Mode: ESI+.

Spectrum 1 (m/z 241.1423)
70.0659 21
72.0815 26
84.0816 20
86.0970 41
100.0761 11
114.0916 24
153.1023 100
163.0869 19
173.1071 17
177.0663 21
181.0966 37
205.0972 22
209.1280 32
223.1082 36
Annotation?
Fragments with one fitting formula: 86.0970 C5H12N+, 84.0816 C5H10N+, 72.0815 C4H10N+, 70.0659 C4H8N+. Possible markers: 86.0970 (leucine or isoleucine immonium), 84.0816 (lysine or pipecolate immonium), 70.0659 (proline immonium). No formula scored well. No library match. Observed at 4.6 min.

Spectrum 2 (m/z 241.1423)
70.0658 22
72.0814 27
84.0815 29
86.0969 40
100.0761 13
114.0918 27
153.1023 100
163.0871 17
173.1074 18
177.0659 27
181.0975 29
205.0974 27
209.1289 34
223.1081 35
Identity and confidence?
Fragments with one fitting formula: 173.1074 C11H13N2+, 86.0969 C5H12N+, 84.0815 C5H10N+, 72.0814 C4H10N+, 70.0658 C4H8N+. Possible markers: 86.0969 (leucine or isoleucine immonium), 84.0815 (lysine or pipecolate immonium), 70.0658 (proline immonium). No formula scored well. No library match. Observed at 4.6 min.

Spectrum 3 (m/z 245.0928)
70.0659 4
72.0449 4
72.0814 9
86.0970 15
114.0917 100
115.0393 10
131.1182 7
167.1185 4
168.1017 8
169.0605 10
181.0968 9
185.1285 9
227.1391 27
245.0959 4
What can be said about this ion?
Fragments with one fitting formula: 115.0393 C5H7O3+. No formula scored well. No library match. Observed at 4.6 min.

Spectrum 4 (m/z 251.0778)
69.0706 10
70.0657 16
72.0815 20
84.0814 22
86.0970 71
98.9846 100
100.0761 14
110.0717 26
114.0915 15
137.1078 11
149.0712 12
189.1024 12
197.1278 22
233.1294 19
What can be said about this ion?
Fragments with one fitting formula: 114.0915 C6H12NO+, 110.0717 C5H8N3+, 100.0761 C5H10NO+, 86.0970 C5H12N+, 84.0814 C5H10N+, 70.0657 C4H8N+. Possible markers: 110.0717 (histidine immonium), 86.0970 (leucine or isoleucine immonium), 84.0814 (lysine or pipecolate immonium). No formula scored well. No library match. Observed at 4.6 min.

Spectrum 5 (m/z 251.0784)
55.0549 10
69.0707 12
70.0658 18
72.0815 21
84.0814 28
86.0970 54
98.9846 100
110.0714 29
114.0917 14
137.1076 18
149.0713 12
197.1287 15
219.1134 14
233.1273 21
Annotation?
Fragments with one fitting formula: 137.1076 C8H13N2+, 114.0917 C6H12NO+, 110.0714 C5H8N3+, 86.0970 C5H12N+, 84.0814 C5H10N+, 72.0815 C4H10N+, 70.0658 C4H8N+, 69.0707 C5H9+, 55.0549 C4H7+. Possible markers: 110.0714 (histidine immonium), 86.0970 (leucine or isoleucine immonium), 84.0814 (lysine or pipecolate immonium). No formula scored well. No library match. Observed at 4.6 min.

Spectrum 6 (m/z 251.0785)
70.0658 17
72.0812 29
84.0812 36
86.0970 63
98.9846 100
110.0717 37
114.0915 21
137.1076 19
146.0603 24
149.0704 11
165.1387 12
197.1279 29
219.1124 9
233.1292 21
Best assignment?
Fragments with one fitting formula: 137.1076 C8H13N2+, 114.0915 C6H12NO+, 110.0717 C5H8N3+, 86.0970 C5H12N+, 84.0812 C5H10N+, 72.0812 C4H10N+, 70.0658 C4H8N+. Possible markers: 110.0717 (histidine immonium), 86.0970 (leucine or isoleucine immonium), 84.0812 (lysine or pipecolate immonium). No formula scored well. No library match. Observed at 4.6 min.

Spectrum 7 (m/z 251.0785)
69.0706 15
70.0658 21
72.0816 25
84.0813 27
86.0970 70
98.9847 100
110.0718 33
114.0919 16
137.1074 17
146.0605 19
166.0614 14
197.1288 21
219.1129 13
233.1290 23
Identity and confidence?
Fragments with one fitting formula: 137.1074 C8H13N2+, 114.0919 C6H12NO+, 110.0718 C5H8N3+, 86.0970 C5H12N+, 84.0813 C5H10N+, 72.0816 C4H10N+, 70.0658 C4H8N+, 69.0706 C5H9+. Possible markers: 110.0718 (histidine immonium), 86.0970 (leucine or isoleucine immonium), 84.0813 (lysine or pipecolate immonium). No formula scored well. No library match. Observed at 4.6 min.

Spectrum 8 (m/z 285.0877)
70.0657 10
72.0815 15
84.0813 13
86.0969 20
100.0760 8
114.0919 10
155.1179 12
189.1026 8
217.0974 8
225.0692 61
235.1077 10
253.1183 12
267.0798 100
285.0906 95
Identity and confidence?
Fragments with one fitting formula: 100.0760 C5H10NO+, 84.0813 C5H10N+, 72.0815 C4H10N+, 70.0657 C4H8N+. No formula scored well. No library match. Observed at 4.6 min.

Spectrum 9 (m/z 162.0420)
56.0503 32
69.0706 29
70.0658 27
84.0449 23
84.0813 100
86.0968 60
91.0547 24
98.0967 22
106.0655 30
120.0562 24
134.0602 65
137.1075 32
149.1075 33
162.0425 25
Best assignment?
Fragments with one fitting formula: 84.0449 C4H6NO+, 70.0658 C4H8N+. Possible markers: 84.0449 (glutamate or glutamine fragment), 70.0658 (proline immonium). No formula scored well. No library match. Observed at 4.6 min.

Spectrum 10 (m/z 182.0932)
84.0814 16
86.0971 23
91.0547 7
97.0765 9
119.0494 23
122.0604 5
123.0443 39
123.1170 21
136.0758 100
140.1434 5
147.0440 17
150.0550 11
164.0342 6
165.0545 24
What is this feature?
Ion formula probably C8H12N3O2+. This spectrum alone may not be enough to confirm it. Observed at 4.6 min.

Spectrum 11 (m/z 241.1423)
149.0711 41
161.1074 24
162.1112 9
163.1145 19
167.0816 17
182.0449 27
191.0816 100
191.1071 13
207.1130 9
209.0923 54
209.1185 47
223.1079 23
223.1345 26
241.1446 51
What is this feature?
Fragments with one fitting formula: 161.1074 C10H13N2+. No formula scored well. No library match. Observed at 4.6 min.

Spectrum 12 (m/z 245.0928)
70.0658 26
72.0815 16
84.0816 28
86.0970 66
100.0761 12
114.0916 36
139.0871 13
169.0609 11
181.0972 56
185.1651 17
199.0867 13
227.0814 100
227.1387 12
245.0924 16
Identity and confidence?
Formula candidates: C13H13N2O3+, score 0.81. If right, neutral C13H12N2O3, [M+H]+. Under C13H13N2O3+: peaks explained: 227.0814 C13H11N2O2+, 199.0867 C12H11N2O+, 169.0609 C7H9N2O3+, 70.0658 C4H8N+. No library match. Observed at 4.6 min.

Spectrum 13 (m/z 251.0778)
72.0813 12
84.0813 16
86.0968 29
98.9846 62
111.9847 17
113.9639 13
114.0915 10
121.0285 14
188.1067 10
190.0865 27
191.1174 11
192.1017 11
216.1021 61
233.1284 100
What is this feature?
Fragments with one fitting formula: 114.0915 C6H12NO+, 86.0968 C5H12N+, 84.0813 C5H10N+, 72.0813 C4H10N+. Possible markers: 86.0968 (leucine or isoleucine immonium), 84.0813 (lysine or pipecolate immonium). No formula scored well. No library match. Observed at 4.6 min.

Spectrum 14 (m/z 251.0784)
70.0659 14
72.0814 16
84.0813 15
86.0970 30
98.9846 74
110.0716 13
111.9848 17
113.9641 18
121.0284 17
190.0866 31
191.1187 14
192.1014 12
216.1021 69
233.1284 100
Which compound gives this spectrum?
Fragments with one fitting formula: 110.0716 C5H8N3+, 86.0970 C5H12N+, 84.0813 C5H10N+, 72.0814 C4H10N+, 70.0659 C4H8N+. Possible markers: 86.0970 (leucine or isoleucine immonium), 84.0813 (lysine or pipecolate immonium). No formula scored well. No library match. Observed at 4.6 min.

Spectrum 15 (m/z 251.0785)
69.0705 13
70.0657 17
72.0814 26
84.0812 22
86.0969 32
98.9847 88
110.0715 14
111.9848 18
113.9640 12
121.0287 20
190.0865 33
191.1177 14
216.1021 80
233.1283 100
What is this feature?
Fragments with one fitting formula: 110.0715 C5H8N3+, 86.0969 C5H12N+, 84.0812 C5H10N+, 72.0814 C4H10N+, 70.0657 C4H8N+, 69.0705 C5H9+. Possible markers: 86.0969 (leucine or isoleucine immonium), 84.0812 (lysine or pipecolate immonium), 70.0657 (proline immonium). No formula scored well. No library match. Observed at 4.6 min.

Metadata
Species: Caenorhabditis elegans
Mass spectrometer: Q Exactive HF
Study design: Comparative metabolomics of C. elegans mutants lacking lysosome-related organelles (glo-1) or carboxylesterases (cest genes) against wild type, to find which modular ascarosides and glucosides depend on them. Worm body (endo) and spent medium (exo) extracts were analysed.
Sample metadata: genotype: wild type (N2); material: spent medium (exo-metabolome); method: MS2 acquisition: prm
Dataset: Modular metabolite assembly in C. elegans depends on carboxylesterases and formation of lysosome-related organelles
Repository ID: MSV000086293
